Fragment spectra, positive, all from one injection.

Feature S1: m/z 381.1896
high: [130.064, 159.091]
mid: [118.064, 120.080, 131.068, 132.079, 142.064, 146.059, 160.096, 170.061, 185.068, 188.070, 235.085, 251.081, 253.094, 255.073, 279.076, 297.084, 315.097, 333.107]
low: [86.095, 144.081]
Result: Small ions: 159.091 C10H11N2+, 144.081 C10H10N+, 142.064 C10H8N+, 132.079 C9H10N+, 130.064 C9H8N+, 120.080 C8H10N+, 118.064 C8H8N+. Possible markers: 159.091 (tryptophan immonium), 130.064 (indole methylene), 120.080 (phenylalanine immonium). RT 3.0 min.

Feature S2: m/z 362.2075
high: [120.080 [C8H10N+]]
mid: [70.066 [C4H8N+], 86.096 [C5H12N+], 116.070 [C5H10NO2+], 158.099, 201.123 [C9H17N2O3+ (loss of C10H11NO)], 203.121, 215.138 [C10H19N2O3+ (loss of C9H9NO)], 247.145]
low: [104.053, 110.070, 121.088, 138.064, 141.101 [C7H13N2O+], 156.101 [C8H14NO2+], 159.090 [C10H11N2+], 173.126, 175.121 [C11H15N2+ (loss of C8H13NO4)], 183.113 [C9H15N2O2+ (loss of C10H13NO2)], 219.149 [C13H19N2O+ (loss of C6H9NO3)], 230.117 [C14H16NO2+ (loss of C5H12N2O2)], 263.137 [C14H19N2O3+ (loss of C5H9NO)]]
Result: C19H28N3O4+; most likely C19H27N3O4 as [M+H]+. No structure assigned. This scan alone may not settle the call. RT 3.1 min.
Candidates for C19H27N3O4 [M+H]+, with the chance of each: 0.18 Phe-Pro-Val, CC(C)C(NC(=O)C1CCCN1C(=O)C(N)Cc1ccccc1)C(=O)O | 0.07 Phe-Val-Pro, CC(C)C(NC(=O)C(N)Cc1ccccc1)C(=O)N1CCCC1C(=O)O | 0.75 not listed

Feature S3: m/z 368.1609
high: [159.091 [C10H11N2+]]
mid: [91.054 [C7H7+], 110.072 [C5H8N3+], 130.065 [C9H8N+], 132.080 [C9H10N+], 136.076 [C8H10NO+], 142.065 [C10H8N+], 144.078, 146.059 [C9H8NO+], 160.094, 162.055 [C9H8NO2+], 170.061, 188.072, 322.214, 323.141]
low: [118.062, 119.049 [C8H7O+], 141.065 [C6H9N2O2+], 144.043 [C9H6NO+], 156.076 [C6H10N3O2+], 205.100 [C16H13+ (loss of C4H9N3O4)], 207.060]
Result: [M+H]+ of C20H21N3O4; a weak lead is Tryptophyltyrosine, NC(Cc1c[nH]c2ccccc12)C(=O)NC(Cc1ccc(O)cc1)C(=O)O or something close to it. Class: Carboxylic acids and derivatives. RT 2.8 min.
Candidates for C20H21N3O4 [M+H]+, with the chance of each: 0.66 Tryptophyltyrosine, NC(Cc1c[nH]c2ccccc12)C(=O)NC(Cc1ccc(O)cc1)C(=O)O | 0.04 YW dipeptide, NC(Cc1ccc(O)cc1)C(=O)NC(Cc1c[nH]c2ccccc12)C(=O)O | 0.30 not listed

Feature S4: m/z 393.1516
high: [216.087 [C10H10N5O+ (loss of C6H11NO5)], 240.088 [C12H10N5O+ (loss of C4H11NO5)], 300.109 [C14H14N5O3+ (loss of C2H7NO3)]]
mid: [217.091, 230.103 [C11H12N5O+ (loss of C5H9NO5)], 246.098]
low: [86.096, 185.165, 204.087 [C9H10N5O+ (loss of C7H11NO5)], 218.101 [C9H16NO5+ (loss of C7H5N5O)], 241.090, 268.083, 272.114 [C13H14N5O2+ (loss of C3H7NO4)], 301.112, 393.152 [C16H21N6O6+ precursor]]
Result: Tentatively COC(=O)NC(C(=O)OC)C(O)Cc1c(C)nc2n(C)c3nc[nH]c3c(=O)n12 (C16H20N6O6, [M+H]+). RT 2.8 min.
Candidates for C16H20N6O6 [M+H]+, with the chance of each: 0.65 COC(=O)NC(C(=O)OC)C(O)Cc1c(C)nc2n(C)c3nc[nH]c3c(=O)n12 | 0.03 COC(=O)NC(CC(O)c1c(C)nc2n(C)c3nc[nH]c3c(=O)n12)C(=O)OC (in silico) | 0.32 not listed

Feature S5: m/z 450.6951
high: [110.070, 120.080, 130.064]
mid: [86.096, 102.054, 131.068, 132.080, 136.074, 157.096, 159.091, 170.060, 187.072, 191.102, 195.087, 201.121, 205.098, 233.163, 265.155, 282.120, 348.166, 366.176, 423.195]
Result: Small ions: 159.091 C10H11N2+, 132.080 C9H10N+, 130.064 C9H8N+, 120.080 C8H10N+, 110.070 C5H8N3+, 102.054 C4H8NO2+, 86.096 C5H12N+. Possible markers: 159.091 (tryptophan immonium), 130.064 (indole methylene), 120.080 (phenylalanine immonium). RT 2.8 min.

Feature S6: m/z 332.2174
high: [173.128 [C8H17N2O2+ (loss of C7H13NO3)]]
mid: [86.096 [C5H12N+], 128.107 [C7H14NO+]]
low: [84.080, 87.055, 87.098, 105.065, 120.079 [C8H10N+], 136.076, 174.130]
Result: [M+H]+ of C15H29N3O5; a weak lead is Ser-Ile-Leu, CCC(C)C(NC(=O)C(N)CO)C(=O)NC(CC(C)C)C(=O)O or something close to it. Class: Carboxylic acids and derivatives. RT 2.9 min.
Candidates for C15H29N3O5 [M+H]+, with the chance of each: 0.16 Ser-Ile-Ile, CCC(C)C(NC(=O)C(NC(=O)C(N)CO)C(C)CC)C(=O)O | 0.10 Ser-Ile-Leu, CCC(C)C(NC(=O)C(N)CO)C(=O)NC(CC(C)C)C(=O)O | 0.04 Ser-Leu-Leu, CC(C)CC(NC(=O)C(CC(C)C)NC(=O)C(N)CO)C(=O)O | 0.04 Ser-Leu-Ile, CCC(C)C(NC(=O)C(CC(C)C)NC(=O)C(N)CO)C(=O)O | 0.66 not listed

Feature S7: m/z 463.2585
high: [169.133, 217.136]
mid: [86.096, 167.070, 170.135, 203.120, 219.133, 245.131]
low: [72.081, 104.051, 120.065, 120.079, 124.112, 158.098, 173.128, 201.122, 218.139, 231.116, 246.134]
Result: Small ions: 124.112 C8H14N+, 120.079 C8H10N+, 86.096 C5H12N+, 72.081 C4H10N+. RT 2.8 min.

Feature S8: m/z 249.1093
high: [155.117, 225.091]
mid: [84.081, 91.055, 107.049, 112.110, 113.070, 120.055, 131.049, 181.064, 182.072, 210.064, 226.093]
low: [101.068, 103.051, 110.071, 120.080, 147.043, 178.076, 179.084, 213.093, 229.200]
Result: Small ions: 120.080 C8H10N+, 120.055 C6H6N3+, 113.070 C5H9N2O+, 107.049 C7H7O+, 91.055 C7H7+, 84.081 C5H10N+. Possible markers: 84.081 (lysine or pipecolate immonium). RT 2.8 min.

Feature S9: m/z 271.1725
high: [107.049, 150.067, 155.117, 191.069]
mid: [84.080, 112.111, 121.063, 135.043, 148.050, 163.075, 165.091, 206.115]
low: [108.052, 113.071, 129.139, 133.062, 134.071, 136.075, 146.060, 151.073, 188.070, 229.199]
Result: Small ions: 129.139 C7H17N2+, 112.111 C7H14N+, 84.080 C5H10N+. Possible markers: 84.080 (lysine or pipecolate immonium). RT 2.9 min.

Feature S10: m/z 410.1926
high: [187.106 [C8H15N2O3+]]
mid: [70.064 [C4H8N+], 86.096 [C5H12N+], 110.069, 136.075 [C8H10NO+], 146.059 [C9H8NO+], 199.179 [C11H23N2O+], 251.100 [C12H15N2O4+ (loss of C7H13NO3)]]
low: [116.068, 120.080 [C8H10N+], 129.103, 162.092, 169.101, 188.108, 204.139, 205.097, 206.082, 215.138, 233.095 [C17H13O+ (loss of C2H15N3O6)], 250.148, 321.101, 322.140]
Result: C19H28N3O7+; most likely C19H27N3O7 as [M+H]+. No structure assigned. RT 2.7 min.
Candidates for C19H27N3O7 [M+H]+, with the chance of each: 0.06 Tyr-Asp-Leu, CC(C)CC(NC(=O)C(CC(=O)O)NC(=O)C(N)Cc1ccc(O)cc1)C(=O)O | 0.06 Tyr-Asp-Ile, CCC(C)C(NC(=O)C(CC(=O)O)NC(=O)C(N)Cc1ccc(O)cc1)C(=O)O | 0.05 Asp-Tyr-Ile, CCC(C)C(NC(=O)C(Cc1ccc(O)cc1)NC(=O)C(N)CC(=O)O)C(=O)O | 0.83 not listed

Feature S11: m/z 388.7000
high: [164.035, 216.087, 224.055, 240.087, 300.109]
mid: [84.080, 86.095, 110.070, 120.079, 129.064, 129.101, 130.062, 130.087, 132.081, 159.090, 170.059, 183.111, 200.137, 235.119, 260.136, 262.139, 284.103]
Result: Small ions: 159.090 C10H11N2+, 129.064 C5H9N2O2+, 110.070 C5H8N3+, 86.095 C5H12N+, 84.080 C5H10N+. Possible markers: 159.090 (tryptophan immonium), 110.070 (histidine immonium), 86.095 (leucine or isoleucine immonium). RT 2.8 min.

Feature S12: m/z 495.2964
high: [495.296 [C28H39N4O4+ precursor]]
mid: [155.117 [C8H15N2O+], 251.071, 421.213, 466.269 [C27H36N3O4+ (loss of CH3N)], 478.270 [C28H36N3O4+ (loss of NH3)], 493.280]
low: [84.080 [C5H10N+], 100.075 [C5H10NO+], 112.111 [C7H14N+], 129.138 [C7H17N2+], 169.133 [C9H17N2O+], 214.191 [C11H24N3O+], 225.090 [C15H13O2+], 229.202, 265.085 [C17H13O3+], 348.123, 350.174 [C22H24NO3+ (loss of C6H15N3O)], 422.212, 452.254 [C26H34N3O4+ (loss of C2H5N)], 453.257 [C26H35N3O4+•], 467.271]
Result: C28H39N4O4+; most likely C28H38N4O4 as [M+H]+. No structure assigned. This scan alone may not settle the call. RT 2.8 min.
Candidates for C28H38N4O4 [M+H]+, with the chance of each: 0.11 O=C1CC2NCCCNCCCCN(CCCN1)C(=O)CCc1ccc(O)c(c1)Oc1ccc2cc1 (in silico) | 0.03 O=C1CC2NCCCNCCCCN(CCCN1)C(=O)C(Cc1ccc(O)cc1)c1cc2ccc1O (in silico) | 0.86 not listed

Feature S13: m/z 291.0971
high: [130.065 [C9H8N+ (loss of C5H7NO5)], 159.091 [C10H11N2+ (loss of C4H4O5)], 185.070 [C11H9N2O+ (loss of C3H6O4)]]
mid: [132.080 [C9H10N+ (loss of C5H5NO5)], 142.065 [C10H8N+ (loss of C4H7NO5)], 146.060 [C9H8NO+ (loss of C5H7NO4)], 160.094, 170.059 [C11H8NO+ (loss of C3H7NO4)], 184.075 [C12H10NO+ (loss of C2H5NO4)], 188.069 [C11H10NO2+ (loss of C3H5NO3)], 227.080 [C13H11N2O2+ (loss of CH2O2 + H2O)]]
low: [118.063, 131.066, 144.081 [C10H10N+ (loss of C4H5NO5)], 156.079 [C11H10N+ (loss of C3H5NO5)], 157.074, 158.083, 183.089, 186.075, 189.071, 200.069 [C12H10NO2+ (loss of C2H5NO3)], 245.089]
Result: Tentatively Malonyltryptophan, O=C(O)CC(=O)NC(Cc1c[nH]c2ccccc12)C(=O)O (C14H14N2O5, [M+H]+). Class: Carboxylic acids and derivatives. RT 3.1 min.
Candidates for C14H14N2O5 [M+H]+, with the chance of each: 0.66 Malonyltryptophan, O=C(O)CC(=O)NC(Cc1c[nH]c2ccccc12)C(=O)O | 0.34 not listed

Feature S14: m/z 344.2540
high: [86.096 [C5H12N+], 185.164 [C10H21N2O+ (loss of C7H13NO3)]]
mid: [72.081 [C4H10N+], 213.157 [C11H21N2O2+ (loss of C6H13NO2)], 229.153 [C11H21N2O3+ (loss of C6H13NO)], 245.186 [C12H25N2O3+ (loss of C5H9NO)]]
low: [87.100, 98.974, 110.071 [C5H8N3+], 175.075 [C11H11O2+ (loss of C6H23N3O2)], 186.166, 199.182, 230.033, 255.063]
Result: [M+H]+ of C17H33N3O4; a weak lead is Val-Leu-Ile, CCC(C)C(NC(=O)C(CC(C)C)NC(=O)C(N)C(C)C)C(=O)O or something close to it. Class: Polypeptides. RT 3.1 min.
Candidates for C17H33N3O4 [M+H]+, with the chance of each: 0.06 Val-Ile-Ile, CCC(C)C(NC(=O)C(NC(=O)C(N)C(C)C)C(C)CC)C(=O)O | 0.04 Val-Ile-Leu, CCC(C)C(NC(=O)C(N)C(C)C)C(=O)NC(CC(C)C)C(=O)O | 0.03 Val-Leu-Ile, CCC(C)C(NC(=O)C(CC(C)C)NC(=O)C(N)C(C)C)C(=O)O | 0.87 not listed

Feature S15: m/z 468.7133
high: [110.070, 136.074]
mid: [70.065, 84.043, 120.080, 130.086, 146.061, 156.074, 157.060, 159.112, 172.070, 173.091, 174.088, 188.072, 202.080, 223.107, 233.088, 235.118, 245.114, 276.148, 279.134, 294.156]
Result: Small ions: 172.070 C6H10N3O3+, 120.080 C8H10N+, 110.070 C5H8N3+, 84.043 C4H6NO+, 70.065 C4H8N+. Possible markers: 120.080 (phenylalanine immonium), 110.070 (histidine immonium), 70.065 (proline immonium). RT 2.8 min.

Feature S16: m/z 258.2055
high: [222.184 [C14H24NO+ (loss of 2 H2O)], 240.195 [C14H26NO2+ (loss of H2O)]]
mid: [229.049, 241.198, 258.205 [C14H28NO3+ precursor]]
low: [70.065 [C4H8N+ (loss of C10H20O3)], 81.070 [C6H9+ (loss of C8H19NO3)], 83.086, 84.080, 86.097 [C5H12N+ (loss of C9H16O3)], 95.084 [C7H11+ (loss of C7H17NO3)], 107.083, 121.099, 126.034, 130.064, 189.055, 201.054, 202.025, 205.046, 212.162, 217.049, 227.070]
Result: C14H28NO3+; most likely C14H27NO3 as [M+H]+. No structure assigned. RT 3.0 min.
Candidates for C14H27NO3 [M+H]+, with the chance of each: 0.20 CC1NC(CCCCCCCC(=O)O)CCC1O | 0.80 not listed

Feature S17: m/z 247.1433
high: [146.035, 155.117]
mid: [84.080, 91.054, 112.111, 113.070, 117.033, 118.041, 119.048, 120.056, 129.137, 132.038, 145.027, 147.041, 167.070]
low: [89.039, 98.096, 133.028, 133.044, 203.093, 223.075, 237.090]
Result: Candidate ion formulas, none certain: C14H19N2O2+ (score 0.59, explains 79%). If C14H19N2O2+: main product ions: 155.117 C8H15N2O+, 145.027 C9H5O2+, 133.028 C8H5O2+, 119.048 C8H7O+, 117.033 C8H5O+, 113.070 C5H9N2O+, 112.111 C7H14N+, 98.096 C6H12N+, 91.054 C7H7+, 89.039 C7H5+, 84.080 C5H10N+. RT 3.0 min.

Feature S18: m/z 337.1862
high: [175.039 [C10H7O3+ (loss of C6H18N4O)], 207.064 [C11H11O4+ (loss of C5H14N4)]]
mid: [147.044 [C9H7O2+ (loss of C7H18N4O2)], 208.067, 234.148 [C14H20NO2+ (loss of C2H5N3O2)], 337.185 [C16H25N4O4+ precursor]]
low: [110.071 [C5H8N3+], 119.048 [C8H7O+], 129.071, 130.087, 139.039, 146.062, 148.073, 157.035 [C4H5N4O3+ (loss of C12H20O)], 159.090 [C10H11N2+ (loss of C6H14N2O4)], 162.086 [C5H12N3O3+ (loss of C11H13NO)], 167.069 [C9H11O3+ (loss of C7H14N4O)], 176.110, 177.051, 188.070 [C11H10NO2+ (loss of C5H15N3O2)], 192.139, 216.137 [C14H18NO+ (loss of C2H7N3O3)]]
Result: Tentative composition C16H25N4O4+. RT 2.9 min.

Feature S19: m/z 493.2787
high: [265.086 [C17H13O3+], 493.280 [C28H37N4O4+ precursor]]
mid: [155.117 [C8H15N2O+], 229.202, 251.070 [C16H11O3+], 266.089, 464.252 [C27H34N3O4+ (loss of CH3N)]]
low: [98.096 [C6H12N+], 112.111 [C7H14N+], 119.048 [C8H7O+], 120.057, 129.136, 130.050, 156.119, 212.175 [C11H22N3O+], 214.190 [C11H24N3O+], 322.146, 348.162, 419.194 [C25H27N2O4+ (loss of C3H10N2)], 450.237 [C26H32N3O4+ (loss of C2H5N)], 465.259, 476.256]
Result: [M+H]+ of C28H36N4O4; a weak lead is O=C1C2c3cc(ccc3OC2c2ccc(O)cc2)C2CC(O)=NCCCN1CCCCNCCCN2 or something close to it. RT 2.9 min.
Candidates for C28H36N4O4 [M+H]+, with the chance of each: 0.35 O=C1C2c3cc(ccc3OC2c2ccc(O)cc2)C2CC(O)=NCCCN1CCCCNCCCN2 | 0.12 O=C1CC2NCCCNCCCCN(CCCN1)C(=O)C=Cc1ccc(O)c(c1)Oc1ccc2cc1 | 0.11 O=C1CC2NCCCNCCCCN(CCCN1)C(=O)C1c3c(cccc32)OC1c1ccc(O)cc1 | 0.06 O=C1CC2NCCCCNCCCN(CCCN1)C(=O)C1c3cc2ccc3OC1c1ccc(O)cc1 | 0.36 not listed

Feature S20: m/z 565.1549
high: [325.070 [C18H13O6+], 379.081, 409.091]
mid: [295.060 [C17H11O5+], 307.060 [C18H11O5+], 337.070 [C19H13O6+], 349.071, 380.084, 391.081, 397.092 [C21H17O8+ (loss of C5H12O6)], 403.081 [C23H15O7+ (loss of C3H14O7)], 410.094, 421.090 [C23H17O8+ (loss of C3H12O6)], 427.101 [C22H19O9+ (loss of C4H10O5)], 433.091 [C24H17O8+ (loss of C2H12O6)], 445.097 [C18H21O13+ (loss of C8H8O)], 451.102 [C24H19O9+ (loss of C2H10O5)], 469.112 [C24H21O10+ (loss of C2H8O4)], 481.113 [C25H21O10+ (loss of CH8O4)], 493.112 [C26H21O10+ (loss of H8O4)], 511.123 [C26H23O11+ (loss of 3 H2O)], 529.133 [C26H25O12+ (loss of 2 H2O)]]
Result: Composition C26H29O14+; not identified further. Class: Flavonoids. RT 3.0 min.

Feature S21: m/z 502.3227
high: [143.117 [C7H15N2O+], 171.112 [C8H15N2O2+], 270.180 [C13H24N3O3+]]
mid: [72.081 [C4H10N+], 86.095 [C5H12N+], 185.163 [C10H21N2O+], 213.159 [C11H21N2O2+], 225.159 [C12H21N2O2+], 233.150 [C13H19N3O+•]]
low: [120.067, 136.074 [C8H10NO+], 144.122, 159.090, 172.115, 186.166, 187.108 [C8H15N2O3+], 197.128 [C10H17N2O2+], 203.099, 215.138 [C10H19N2O3+], 271.182, 314.209 [C20H28NO2+ (loss of C3H16N4O5)], 500.285]
Result: C23H44N5O7+; most likely C23H43N5O7 as [M+H]+. No structure assigned. RT 3.1 min.

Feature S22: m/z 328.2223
high: [215.138 [C10H19N2O3+ (loss of C6H11NO)]]
mid: [70.065 [C4H8N+], 86.095 [C5H12N+], 120.080 [C8H10N+], 216.141]
low: [84.081 [C5H10N+], 103.052, 110.070 [C5H8N3+], 130.087, 136.074 [C8H10NO+ (loss of C8H20N2O3)], 147.110, 165.070, 169.131, 175.117, 183.146, 196.144 [C10H18N3O+ (loss of C6H12O3)], 203.034, 240.071, 259.098, 271.094, 285.113, 297.112]
Result: [M+H]+ of C16H29N3O4; a weak lead is Ile-Pro-Val, CCC(C)C(N)C(=O)N1CCCC1C(=O)NC(C(=O)O)C(C)C or something close to it. RT 2.7 min.
Candidates for C16H29N3O4 [M+H]+, with the chance of each: 0.27 Leu-Pro-Val, CC(C)CC(N)C(=O)N1CCCC1C(=O)NC(C(=O)O)C(C)C | 0.23 Ile-Pro-Val, CCC(C)C(N)C(=O)N1CCCC1C(=O)NC(C(=O)O)C(C)C | 0.50 not listed

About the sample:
Organism or sample type: Mus musculus
Instrument: maXis
Study design: Fecal metabolomics of mice in a study of how CRTAM modulation affects the balance between gut microbiota and the mucosal immune system, at baseline and during enteric Salmonella infection. Fecal samples were collected from individual mice at several days around infection, alongside extraction blanks.
Health: unhealthy (Salmonella infected)
Extract: 50% methanol
Time: day 11
Treatment: Salmonella infection
Sex: male
Material: feces
Method: C18 reverse phase, positive ESI, Bruker maXis Impact
Title: SEED - Mouse Fecal Samples
Tags: mouse, fecal, CMI, SEED
